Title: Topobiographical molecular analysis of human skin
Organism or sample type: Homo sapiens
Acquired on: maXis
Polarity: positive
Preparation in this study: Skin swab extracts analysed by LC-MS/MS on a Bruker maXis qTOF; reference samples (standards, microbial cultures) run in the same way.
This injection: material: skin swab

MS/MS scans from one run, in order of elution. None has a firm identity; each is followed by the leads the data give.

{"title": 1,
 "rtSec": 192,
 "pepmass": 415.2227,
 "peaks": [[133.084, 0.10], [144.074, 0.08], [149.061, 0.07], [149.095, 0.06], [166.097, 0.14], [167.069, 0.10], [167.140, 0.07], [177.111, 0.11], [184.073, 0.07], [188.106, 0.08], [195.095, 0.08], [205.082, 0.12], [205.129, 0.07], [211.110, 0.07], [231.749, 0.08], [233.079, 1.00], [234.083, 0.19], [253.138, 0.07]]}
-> Tentative composition C23H31N2O5+.
Peak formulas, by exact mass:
  233.079 C13H13O4+
  211.110 C15H15O+
  205.082 C7H13N2O5+
  195.095 C6H15N2O5+
  188.106 C12H14NO+
  184.073 C12H10NO+
  167.069 C9H11O3+
  149.095 C10H13O+

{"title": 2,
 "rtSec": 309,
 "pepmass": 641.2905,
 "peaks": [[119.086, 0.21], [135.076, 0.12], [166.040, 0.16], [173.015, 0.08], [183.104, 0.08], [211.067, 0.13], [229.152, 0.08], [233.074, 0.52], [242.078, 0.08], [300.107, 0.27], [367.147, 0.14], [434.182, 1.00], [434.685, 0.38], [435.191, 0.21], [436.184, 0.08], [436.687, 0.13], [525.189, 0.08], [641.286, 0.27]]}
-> Composition C30H50KO12+; not identified further. This ion alone may not settle the call.

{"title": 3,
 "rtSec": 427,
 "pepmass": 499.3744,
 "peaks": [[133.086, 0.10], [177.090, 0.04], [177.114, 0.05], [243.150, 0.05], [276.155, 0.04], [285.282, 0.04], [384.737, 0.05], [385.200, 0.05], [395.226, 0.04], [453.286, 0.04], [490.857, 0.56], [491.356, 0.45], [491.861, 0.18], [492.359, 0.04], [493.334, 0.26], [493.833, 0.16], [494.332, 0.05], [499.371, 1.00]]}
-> Tentative composition C27H51N2O6+. The call may need more than this one scan. Much of the strong signal is not assigned to this ion.
